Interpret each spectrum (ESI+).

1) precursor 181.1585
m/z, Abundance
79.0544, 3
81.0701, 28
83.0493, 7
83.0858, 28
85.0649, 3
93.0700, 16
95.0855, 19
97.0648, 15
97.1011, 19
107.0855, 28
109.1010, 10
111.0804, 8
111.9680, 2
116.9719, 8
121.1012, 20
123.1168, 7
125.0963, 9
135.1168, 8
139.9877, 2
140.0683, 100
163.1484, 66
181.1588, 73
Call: Ion formula C12H21O+; adduct and structure open. (p = 1.00). Retention 5.8 min.
Annotated peaks: 81.0701: C6H9+; 83.0493: C5H7O+ loss of C7H14; 83.0858: C6H11+ loss of C6H10O; 93.0700: C7H9+ loss of C5H12O; 95.0855: C7H11+ loss of C5H10O; 97.0648: C6H9O+ loss of C6H12; 97.1011: C7H13+ loss of C5H8O; 107.0855: C8H11+ loss of C4H10O; 109.1010: C8H13+ loss of C4H8O; 111.0804: C7H11O+ loss of C5H10; 121.1012: C9H13+ loss of C3H8O; 123.1168: C9H15+ loss of C3H6O; 125.0963: C8H13O+ loss of C4H8; 135.1168: C10H15+ loss of C2H6O; 163.1484: C12H19+ loss of H2O; 181.1588: C12H21O+ precursor

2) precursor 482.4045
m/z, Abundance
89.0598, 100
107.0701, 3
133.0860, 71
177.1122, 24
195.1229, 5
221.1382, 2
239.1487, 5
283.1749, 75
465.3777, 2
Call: Ion C25H56NO7+, likely [M+NH4]+ of C25H52O7; structure open. (p = 0.89). Retention 6.0 min.
Annotated peaks: 195.1229: C8H19O5+; 239.1487: C10H23O6+; 283.1749: C12H27O7+
Possible structures for C25H52O7 [M+NH4]+ (probability): CCCCCCCCCCCCCOCCOCCOCCOCCOCCOCCO (0.27); CCCCCCCCCCCC(C)OCCOCCOCCOCCOCCOCCO (in silico) (0.08); not listed (0.65)

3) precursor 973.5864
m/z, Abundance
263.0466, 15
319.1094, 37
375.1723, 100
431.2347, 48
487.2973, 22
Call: Tentative composition C58H87O8P2+. (p = 0.83). Retention 6.1 min.
Annotated peaks: 263.0466: C13H12O4P+; 319.1094: C17H20O4P+; 375.1723: C21H28O4P+; 431.2347: C25H36O4P+; 487.2973: C29H44O4P+
Possible structures for C29H43O4P [2M+H]+ (probability): CC(C)(C)c1cc2c(c(C(C)(C)C)c1)OP(=O)(O)Oc1c(cc(C(C)(C)C)cc1C(C)(C)C)C2 (0.30); not listed (0.70)

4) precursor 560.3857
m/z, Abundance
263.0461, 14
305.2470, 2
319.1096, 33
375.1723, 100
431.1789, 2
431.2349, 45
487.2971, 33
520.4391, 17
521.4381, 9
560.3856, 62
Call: Formula candidates: C33H55NO4P+ 0.30. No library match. Retention 6.1 min.

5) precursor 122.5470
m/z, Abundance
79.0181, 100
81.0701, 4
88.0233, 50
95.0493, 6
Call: No formula scored well. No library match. Retention 6.2 min.

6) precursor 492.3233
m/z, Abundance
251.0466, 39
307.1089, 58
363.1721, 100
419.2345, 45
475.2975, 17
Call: [M+NH4]+ of C28H43O4P; best candidate, uncertain: bis(2,4-ditert-butylphenyl) hydrogen phosphate, CC(C)(C)c1ccc(OP(=O)(O)Oc2ccc(C(C)(C)C)cc2C(C)(C)C)c(C(C)(C)C)c1. (p = 0.64). Retention 6.4 min.
Annotated peaks: 251.0466: C12H12O4P+; 307.1089: C16H20O4P+; 363.1721: C20H28O4P+; 419.2345: C24H36O4P+ loss of C4H11N; 475.2975: C28H44O4P+ loss of NH3
Possible structures for C28H43O4P [M+NH4]+ (probability): bis(2,4-ditert-butylphenyl) hydrogen phosphate, CC(C)(C)c1ccc(OP(=O)(O)Oc2ccc(C(C)(C)C)cc2C(C)(C)C)c(C(C)(C)C)c1 (0.64); bis(2,6-ditert-butylphenyl) hydrogen phosphate, CC(C)(C)c1cccc(C(C)(C)C)c1OP(=O)(O)Oc1c(C(C)(C)C)cccc1C(C)(C)C (0.04); bis(3,5-ditert-butylphenyl) hydrogen phosphate, CC(C)(C)c1cc(OP(=O)(O)Oc2cc(C(C)(C)C)cc(C(C)(C)C)c2)cc(C(C)(C)C)c1 (0.03); not listed (0.29)

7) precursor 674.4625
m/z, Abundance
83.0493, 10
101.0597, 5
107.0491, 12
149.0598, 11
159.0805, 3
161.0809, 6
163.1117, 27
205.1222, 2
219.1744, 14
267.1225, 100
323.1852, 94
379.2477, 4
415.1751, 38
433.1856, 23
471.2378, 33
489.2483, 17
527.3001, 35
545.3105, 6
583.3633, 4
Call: [M+NH4]+ of C39H60O8, probably CC(C)(C)c1cc(CCC(=O)OCC(CO)(CO)COC(=O)CCc2cc(C(C)(C)C)c(O)c(C(C)(C)C)c2)cc(C(C)(C)C)c1O. (p = 0.77). Retention 6.4 min.
Annotated peaks: 83.0493: C5H7O+; 101.0597: C5H9O2+; 107.0491: C7H7O+ hydroxybenzyl; 149.0598: C9H9O2+; 161.0809: C7H13O4+; 163.1117: C11H15O+; 219.1744: C15H23O+ (piece *Cc1cc(C(C)(C)C)c(O)c(C(C)(C)C)c1); 267.1225: C14H19O5+; 323.1852: C18H27O5+; 379.2477: C22H35O5+; 433.1856: C23H29O8+; 489.2483: C27H37O8+; 545.3105: C31H45O8+
Possible structures for C39H60O8 [M+NH4]+ (probability): CC(C)(C)c1cc(CCC(=O)OCC(CO)(CO)COC(=O)CCc2cc(C(C)(C)C)c(O)c(C(C)(C)C)c2)cc(C(C)(C)C)c1O (0.77); not listed (0.23)

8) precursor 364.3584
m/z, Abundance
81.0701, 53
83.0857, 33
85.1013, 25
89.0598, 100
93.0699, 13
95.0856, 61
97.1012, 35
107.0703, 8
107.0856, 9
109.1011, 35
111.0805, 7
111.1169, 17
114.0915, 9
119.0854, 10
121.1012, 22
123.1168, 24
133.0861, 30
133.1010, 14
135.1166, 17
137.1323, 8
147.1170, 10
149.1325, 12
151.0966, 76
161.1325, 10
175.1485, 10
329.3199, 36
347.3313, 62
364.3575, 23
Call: Ion formula C24H46NO+; adduct and structure open. (p = 1.00). Retention 6.4 min.
Annotated peaks: 81.0701: C6H9+; 83.0857: C6H11+; 85.1013: C6H13+; 93.0699: C7H9+; 95.0856: C7H11+; 97.1012: C7H13+; 107.0856: C8H11+; 109.1011: C8H13+; 111.0805: C7H11O+; 111.1169: C8H15+; 114.0915: C6H12NO+; 119.0854: C9H11+; 121.1012: C9H13+; 123.1168: C9H15+; 133.1010: C10H13+; 135.1166: C10H15+; 137.1323: C10H17+; 147.1170: C11H15+; 149.1325: C11H17+; 161.1325: C12H17+; 175.1485: C13H19+; 329.3199: C24H41+ loss of H2O + NH3; 347.3313: C24H43O+ loss of NH3; 364.3575: C24H46NO+ precursor

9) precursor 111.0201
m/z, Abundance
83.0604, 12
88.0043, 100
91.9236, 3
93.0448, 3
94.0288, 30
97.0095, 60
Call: No formula scored well. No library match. Retention 6.6 min.

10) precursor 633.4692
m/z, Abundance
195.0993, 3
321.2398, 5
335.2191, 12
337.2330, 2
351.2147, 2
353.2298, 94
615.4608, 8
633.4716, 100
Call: Ion C36H66NaO7+, likely [M+Na]+ of C36H66O7; structure open. (p = 0.88). Retention 6.6 min.
Annotated peaks: 321.2398: C18H34NaO3+; 335.2191: C18H32NaO4+; 353.2298: C18H34NaO5+; 615.4608: C36H64NaO6+ loss of H2O; 633.4716: C36H66NaO7+ precursor
Possible structures for C36H66O7 [M+Na]+ (probability): CCCCCCC(O)CC=CCCCCCCCC(=O)OOOC(=O)CCCCCCCC=CCC(O)CCCCCC (0.17); CCCCCC=CCC(O)C(O)CCCCCCCC(=O)OOC(=O)CCCCCCCC=CCC(O)CCCCCC (in silico) (0.13); not listed (0.70)

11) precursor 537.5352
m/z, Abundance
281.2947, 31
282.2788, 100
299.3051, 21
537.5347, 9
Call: Likely N-[2-(hexadecanoylamino)ethyl]hexadecanamide, CCCCCCCCCCCCCCCC(=O)NCCNC(=O)CCCCCCCCCCCCCCC or a close isomer (C34H68N2O2, [M+H]+). (p = 0.73). Retention 7.0 min.
Annotated peaks: 281.2947: C18H37N2+; 282.2788: C18H36NO+; 299.3051: C18H39N2O+; 537.5347: C34H69N2O2+ precursor
Possible structures for C34H68N2O2 [M+H]+ (probability): N-[2-(hexadecanoylamino)ethyl]hexadecanamide, CCCCCCCCCCCCCCCC(=O)NCCNC(=O)CCCCCCCCCCCCCCC (0.73); 2-hexyl-N-[2-(2-hexyldecanoylamino)ethyl]decanamide, CCCCCCCCC(CCCCCC)C(=O)NCCNC(=O)C(CCCCCC)CCCCCCCC (0.04); not listed (0.23)

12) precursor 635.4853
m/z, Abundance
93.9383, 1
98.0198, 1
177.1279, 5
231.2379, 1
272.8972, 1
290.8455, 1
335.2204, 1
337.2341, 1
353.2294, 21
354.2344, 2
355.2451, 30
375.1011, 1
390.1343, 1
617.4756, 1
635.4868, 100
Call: Ion C36H68NaO7+, likely [M+Na]+ of C36H68O7; structure open. (p = 0.73). Retention 7.0 min.
Annotated peaks: 177.1279: C12H17O+; 337.2341: C18H34NaO4+; 353.2294: C18H34NaO5+; 355.2451: C18H36NaO5+; 617.4756: C36H66NaO6+ loss of H2O; 635.4868: C36H68NaO7+ precursor

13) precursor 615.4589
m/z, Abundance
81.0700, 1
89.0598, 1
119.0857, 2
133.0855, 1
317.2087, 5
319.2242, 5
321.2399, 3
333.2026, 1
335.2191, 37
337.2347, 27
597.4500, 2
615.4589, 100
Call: Tentative composition C36H64NaO6+. (p = 0.53). Retention 7.1 min.
Annotated peaks: 119.0857: C9H11+; 317.2087: C18H30NaO3+; 319.2242: C18H32NaO3+; 321.2399: C18H34NaO3+; 333.2026: C18H30NaO4+; 335.2191: C18H32NaO4+; 337.2347: C18H34NaO4+; 597.4500: C36H62NaO5+ loss of H2O; 615.4589: C36H64NaO6+ precursor

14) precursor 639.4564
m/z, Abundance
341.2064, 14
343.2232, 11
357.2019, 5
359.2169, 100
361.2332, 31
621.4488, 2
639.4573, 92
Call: Formula candidates: C35H63N2O8+ 0.84. The first would be C35H62N2O8 as [M+H]+. Under C35H63N2O8+: fragment formulas: 361.2332 C17H33N2O6+, 359.2169 C17H31N2O6+, 357.2019 C17H29N2O6+, 343.2232 C17H31N2O5+, 341.2064 C17H29N2O5+. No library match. Retention 7.2 min.

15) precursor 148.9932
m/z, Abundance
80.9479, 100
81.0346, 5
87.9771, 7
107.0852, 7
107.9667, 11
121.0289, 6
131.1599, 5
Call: Reads as inorganic or metal-containing ion. (p = 0.80). Retention 7.2 min.

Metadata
Sample origin: Homo sapiens
Acquired on: Q Exactive
Method: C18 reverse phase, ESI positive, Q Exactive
Extract: methanol-water (1:1)
Clinical group: no disease reported
Material: tooth powder
Title: phase2 1000 teeth
